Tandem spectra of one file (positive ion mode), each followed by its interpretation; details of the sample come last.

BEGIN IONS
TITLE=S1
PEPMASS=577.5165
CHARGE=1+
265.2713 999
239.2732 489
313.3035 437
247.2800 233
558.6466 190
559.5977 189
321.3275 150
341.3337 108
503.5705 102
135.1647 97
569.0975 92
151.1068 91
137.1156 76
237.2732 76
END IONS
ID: Ion formula C37H69O4+; adduct and structure open. This scan alone may not settle the call. RT = 23.4 min

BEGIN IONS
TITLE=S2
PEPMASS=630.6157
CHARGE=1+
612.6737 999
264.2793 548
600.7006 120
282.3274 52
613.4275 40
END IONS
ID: Ion formula C42H80NO2+; adduct and structure open. This scan alone may not settle the call. Some main peaks are unassigned, so the spectrum may be mixed. RT = 23.5 min

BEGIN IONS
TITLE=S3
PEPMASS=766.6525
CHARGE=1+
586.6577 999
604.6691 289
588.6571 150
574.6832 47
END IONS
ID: Ion formula C46H88NO7+; adduct and structure open. This scan alone may not settle the call. RT = 23.6 min

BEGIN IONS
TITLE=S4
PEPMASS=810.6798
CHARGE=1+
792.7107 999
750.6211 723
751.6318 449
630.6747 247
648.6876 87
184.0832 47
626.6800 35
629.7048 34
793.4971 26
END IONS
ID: Ion formula probably C48H92NO8+. This scan alone may not settle the call. RT = 23.6 min

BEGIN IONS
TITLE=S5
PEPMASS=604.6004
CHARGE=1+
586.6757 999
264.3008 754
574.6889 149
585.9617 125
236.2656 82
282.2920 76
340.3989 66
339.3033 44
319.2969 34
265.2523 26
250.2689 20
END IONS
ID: Ion formula C40H78NO2+; adduct and structure open. This scan alone may not settle the call. Some main peaks are unassigned, so the spectrum may be mixed. RT = 23.6 min

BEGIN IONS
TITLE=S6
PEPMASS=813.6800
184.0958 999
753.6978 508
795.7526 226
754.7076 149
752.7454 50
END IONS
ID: C47H94N2O6P+; most likely C47H93N2O6P as [M+H]+. No structure assigned. RT = 23.6 min.
Fragment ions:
- 184.0958 C9H14NO3+

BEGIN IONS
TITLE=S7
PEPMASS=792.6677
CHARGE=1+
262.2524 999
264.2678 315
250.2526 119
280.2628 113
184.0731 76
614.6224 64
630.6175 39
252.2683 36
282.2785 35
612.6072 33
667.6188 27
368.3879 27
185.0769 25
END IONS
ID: A weak lead: HexCer 42:2;O2, C48H91NO8, [M+H-H2O]+. RT = 23.7 min.
Fragment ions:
- 250.2526 C17H32N+
- 262.2524 C18H32N+
- 264.2678 C18H34N+
- 280.2628 C18H34NO+
- 614.6224 C42H80NO+

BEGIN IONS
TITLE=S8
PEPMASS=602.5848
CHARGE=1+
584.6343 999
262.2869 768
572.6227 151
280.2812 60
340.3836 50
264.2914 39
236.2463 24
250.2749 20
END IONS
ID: Ion formula C40H76NO2+; adduct and structure open. This scan alone may not settle the call. Some main peaks are unassigned, so the spectrum may be mixed. RT = 23.8 min

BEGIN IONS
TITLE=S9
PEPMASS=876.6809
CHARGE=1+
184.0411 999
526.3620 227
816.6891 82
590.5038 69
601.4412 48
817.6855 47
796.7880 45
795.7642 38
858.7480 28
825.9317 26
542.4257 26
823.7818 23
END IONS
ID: Ion formula probably C52H95NO7P+. This scan alone may not settle the call. RT = 23.8 min

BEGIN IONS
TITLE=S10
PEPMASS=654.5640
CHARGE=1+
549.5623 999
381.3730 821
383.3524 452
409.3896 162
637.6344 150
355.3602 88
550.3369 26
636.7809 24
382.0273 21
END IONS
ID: Ion formula C39H76NO6+; adduct and structure open. This scan alone may not settle the call. RT = 23.9 min.
Fragment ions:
- 381.3730 C25H49O2+
- 383.3524 C24H47O3+

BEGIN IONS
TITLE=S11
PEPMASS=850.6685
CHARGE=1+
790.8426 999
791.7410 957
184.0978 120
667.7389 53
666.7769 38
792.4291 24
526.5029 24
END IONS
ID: Ion formula probably C50H93NO7P+. This scan alone may not settle the call. Some main peaks are unassigned, so the spectrum may be mixed. RT = 23.9 min

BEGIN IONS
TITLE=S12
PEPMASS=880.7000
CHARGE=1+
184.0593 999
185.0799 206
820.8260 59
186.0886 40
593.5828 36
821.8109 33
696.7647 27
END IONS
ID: Ion formula probably C52H97NO7P+. The selected precursor is its M+2 isotope peak. RT = 24.0 min

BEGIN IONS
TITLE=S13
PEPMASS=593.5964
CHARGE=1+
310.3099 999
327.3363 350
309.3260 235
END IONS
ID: [M+H]+ of C38H76N2O2; probably CCCCCCCCCCCCCCCCCC(=O)NCCNC(=O)CCCCCCCCCCCCCCCCC or a near isomer. Likely class: Fatty Acyls. RT = 24.0 min.
Chance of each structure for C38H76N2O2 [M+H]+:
- CCCCCCCCCCCCCCCCCC(=O)NCCNC(=O)CCCCCCCCCCCCCCCCC 75%
- something else 25%
Fragment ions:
- 309.3260 C20H41N2+
- 310.3099 C20H40NO+
- 327.3363 C20H43N2O+

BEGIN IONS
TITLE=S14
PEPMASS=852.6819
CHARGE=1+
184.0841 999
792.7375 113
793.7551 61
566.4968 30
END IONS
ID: Ion formula probably C50H95NO7P+. This scan alone may not settle the call. RT = 24.0 min

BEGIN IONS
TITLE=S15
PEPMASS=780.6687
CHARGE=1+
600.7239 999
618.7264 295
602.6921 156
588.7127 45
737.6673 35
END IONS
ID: Ion formula C47H90NO7+; adduct and structure open. This scan alone may not settle the call. Some main peaks are unassigned, so the spectrum may be mixed. RT = 24.0 min

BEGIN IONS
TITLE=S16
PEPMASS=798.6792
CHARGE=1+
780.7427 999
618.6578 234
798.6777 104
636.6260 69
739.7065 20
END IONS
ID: Ion formula C47H92NO8+; adduct and structure open. This scan alone may not settle the call. Some main peaks are unassigned, so the spectrum may be mixed. RT = 24.0 min

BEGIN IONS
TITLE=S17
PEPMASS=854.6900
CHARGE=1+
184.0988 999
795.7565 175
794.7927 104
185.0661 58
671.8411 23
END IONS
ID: Ion formula probably C50H95NO7P+. The selected precursor is its M+2 isotope peak. RT = 24.0 min

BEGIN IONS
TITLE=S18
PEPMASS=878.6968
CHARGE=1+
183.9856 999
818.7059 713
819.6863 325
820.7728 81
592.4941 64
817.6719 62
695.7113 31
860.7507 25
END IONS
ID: Ion formula probably C52H97NO7P+. This scan alone may not settle the call. RT = 24.1 min

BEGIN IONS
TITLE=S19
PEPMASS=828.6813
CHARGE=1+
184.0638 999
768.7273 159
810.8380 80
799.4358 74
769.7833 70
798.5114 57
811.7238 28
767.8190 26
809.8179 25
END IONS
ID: Ion formula C48H95NO7P+; adduct and structure open. This scan alone may not settle the call. RT = 24.2 min

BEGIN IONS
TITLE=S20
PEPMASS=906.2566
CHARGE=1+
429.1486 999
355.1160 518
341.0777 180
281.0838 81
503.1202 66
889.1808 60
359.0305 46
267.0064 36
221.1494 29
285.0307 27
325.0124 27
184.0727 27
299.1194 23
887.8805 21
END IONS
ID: Reads as siloxane background ion. This scan alone may not settle the call. RT = 24.2 min

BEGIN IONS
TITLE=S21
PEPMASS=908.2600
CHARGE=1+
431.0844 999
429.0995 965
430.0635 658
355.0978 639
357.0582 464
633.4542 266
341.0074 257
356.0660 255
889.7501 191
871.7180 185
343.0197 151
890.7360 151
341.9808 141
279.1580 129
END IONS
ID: Reads as siloxane background ion. This scan alone may not settle the call. RT = 24.2 min

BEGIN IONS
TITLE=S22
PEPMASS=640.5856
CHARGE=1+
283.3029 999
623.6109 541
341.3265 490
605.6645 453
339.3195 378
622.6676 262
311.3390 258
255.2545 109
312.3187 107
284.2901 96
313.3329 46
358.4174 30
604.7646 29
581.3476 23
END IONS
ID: Ion formula probably C39H78NO5+. Some main peaks are unassigned, so the spectrum may be mixed. RT = 24.3 min

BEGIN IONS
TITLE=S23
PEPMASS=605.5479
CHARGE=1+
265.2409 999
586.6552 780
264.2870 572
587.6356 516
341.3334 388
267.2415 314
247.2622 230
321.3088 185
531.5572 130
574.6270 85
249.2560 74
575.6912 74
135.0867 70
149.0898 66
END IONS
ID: Ion formula probably C39H73O4+. This scan alone may not settle the call. RT = 24.3 min

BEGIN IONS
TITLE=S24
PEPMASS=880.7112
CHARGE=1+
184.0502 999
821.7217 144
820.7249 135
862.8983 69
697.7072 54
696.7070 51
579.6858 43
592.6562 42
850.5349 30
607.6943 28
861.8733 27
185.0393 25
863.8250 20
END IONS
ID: Ion formula C52H99NO7P+; adduct and structure open. This scan alone may not settle the call. RT = 24.4 min

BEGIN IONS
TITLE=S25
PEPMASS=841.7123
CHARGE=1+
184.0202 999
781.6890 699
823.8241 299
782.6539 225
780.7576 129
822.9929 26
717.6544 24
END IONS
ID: Ion formula probably C49H98N2O6P+. This scan alone may not settle the call. RT = 24.4 min

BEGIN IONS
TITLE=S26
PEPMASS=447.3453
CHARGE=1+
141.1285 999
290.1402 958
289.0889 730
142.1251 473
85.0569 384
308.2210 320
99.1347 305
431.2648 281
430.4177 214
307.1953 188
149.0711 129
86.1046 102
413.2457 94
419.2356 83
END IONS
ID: Ion formula probably C28H47O4+. This scan alone may not settle the call. Some main peaks are unassigned, so the spectrum may be mixed. RT = 24.4 min

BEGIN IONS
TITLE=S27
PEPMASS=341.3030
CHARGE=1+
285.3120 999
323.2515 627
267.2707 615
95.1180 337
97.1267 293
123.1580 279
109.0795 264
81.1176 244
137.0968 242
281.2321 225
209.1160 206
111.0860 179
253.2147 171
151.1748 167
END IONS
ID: Ion formula probably C21H41O3+. This scan alone may not settle the call. Some main peaks are unassigned, so the spectrum may be mixed. RT = 24.4 min

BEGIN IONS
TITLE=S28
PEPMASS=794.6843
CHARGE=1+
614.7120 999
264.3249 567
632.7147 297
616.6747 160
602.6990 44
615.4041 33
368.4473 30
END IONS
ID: Ion formula C48H92NO7+; adduct and structure open. This scan alone may not settle the call. Some main peaks are unassigned, so the spectrum may be mixed. RT = 24.4 min

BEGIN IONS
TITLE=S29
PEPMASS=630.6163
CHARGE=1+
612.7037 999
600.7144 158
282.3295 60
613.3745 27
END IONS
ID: Ion formula C42H80NO2+; adduct and structure open. This scan alone may not settle the call. Some main peaks are unassigned, so the spectrum may be mixed. RT = 24.5 min

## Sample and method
Organism: Homo sapiens
MS platform: LTQ Velos ETD
This injection: material: blood plasma; method: LC-MS/MS lipidomics positive mode; clinical group: reference population, no known metabolic disease
Dataset: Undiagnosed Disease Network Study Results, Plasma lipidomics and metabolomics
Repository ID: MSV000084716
